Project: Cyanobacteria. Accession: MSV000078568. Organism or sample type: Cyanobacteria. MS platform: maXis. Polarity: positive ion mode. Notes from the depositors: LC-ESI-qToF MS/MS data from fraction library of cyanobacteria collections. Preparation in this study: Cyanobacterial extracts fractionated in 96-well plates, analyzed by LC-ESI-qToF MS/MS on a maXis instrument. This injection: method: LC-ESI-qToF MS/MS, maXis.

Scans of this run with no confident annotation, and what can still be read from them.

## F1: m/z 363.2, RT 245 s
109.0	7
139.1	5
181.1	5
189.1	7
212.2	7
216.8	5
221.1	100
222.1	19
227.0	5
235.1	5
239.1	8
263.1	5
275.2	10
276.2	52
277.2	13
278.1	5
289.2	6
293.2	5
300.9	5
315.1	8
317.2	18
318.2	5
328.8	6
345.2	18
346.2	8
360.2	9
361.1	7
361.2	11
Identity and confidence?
Ion formula probably C15H27N2O8+. The call may need more than this one scan. Confidence 0.55.

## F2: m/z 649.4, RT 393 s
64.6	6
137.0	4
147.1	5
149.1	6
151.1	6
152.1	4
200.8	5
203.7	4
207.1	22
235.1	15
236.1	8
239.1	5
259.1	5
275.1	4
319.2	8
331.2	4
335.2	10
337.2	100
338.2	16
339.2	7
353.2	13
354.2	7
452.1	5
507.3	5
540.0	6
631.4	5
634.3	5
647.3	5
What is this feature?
Ion formula probably C30H58NaO13+. The call may need more than this one scan. Confidence 0.56.
Candidates for C30H58O13 [M+Na]+, with the chance of each: CCCCCCCCCC(=O)OCCOCCOCCOCCOCCOCCOCCOCCOCCOCC(=O)O (0.37); something else (0.63)

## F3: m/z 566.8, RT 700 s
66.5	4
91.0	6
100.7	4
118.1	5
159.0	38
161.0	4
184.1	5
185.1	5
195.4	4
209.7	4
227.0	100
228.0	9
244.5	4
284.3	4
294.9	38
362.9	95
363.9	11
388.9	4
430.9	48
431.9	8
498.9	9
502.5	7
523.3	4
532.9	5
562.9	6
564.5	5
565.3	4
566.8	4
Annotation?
Likely inorganic or metal-containing ion. This scan alone may not settle the call. Confidence 0.64.

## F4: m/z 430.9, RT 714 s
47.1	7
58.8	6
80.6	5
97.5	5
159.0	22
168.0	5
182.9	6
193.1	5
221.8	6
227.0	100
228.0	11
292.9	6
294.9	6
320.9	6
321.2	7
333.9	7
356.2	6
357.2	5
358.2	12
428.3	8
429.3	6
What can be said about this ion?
Likely inorganic or metal-containing ion. This scan alone may not settle the call. Confidence 0.68.

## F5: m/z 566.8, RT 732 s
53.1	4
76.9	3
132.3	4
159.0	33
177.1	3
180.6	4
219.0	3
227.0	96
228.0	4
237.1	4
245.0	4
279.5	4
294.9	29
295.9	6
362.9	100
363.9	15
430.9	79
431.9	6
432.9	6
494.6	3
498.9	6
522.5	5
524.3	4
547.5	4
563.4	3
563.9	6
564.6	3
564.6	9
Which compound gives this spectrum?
Likely inorganic or metal-containing ion. This scan alone may not settle the call. Confidence 0.58.

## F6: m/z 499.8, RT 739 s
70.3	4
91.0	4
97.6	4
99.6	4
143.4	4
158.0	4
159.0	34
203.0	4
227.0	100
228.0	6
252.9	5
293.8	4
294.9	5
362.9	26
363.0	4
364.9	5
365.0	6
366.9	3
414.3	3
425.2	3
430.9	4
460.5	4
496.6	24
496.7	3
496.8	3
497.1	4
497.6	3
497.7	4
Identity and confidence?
Likely inorganic or metal-containing ion. This scan alone may not settle the call. Confidence 0.73.

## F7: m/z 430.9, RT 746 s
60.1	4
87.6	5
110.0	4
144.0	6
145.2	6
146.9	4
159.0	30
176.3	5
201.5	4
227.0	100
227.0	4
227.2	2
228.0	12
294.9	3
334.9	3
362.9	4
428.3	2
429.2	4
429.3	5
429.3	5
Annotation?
Likely inorganic or metal-containing ion. This scan alone may not settle the call. Confidence 0.77.
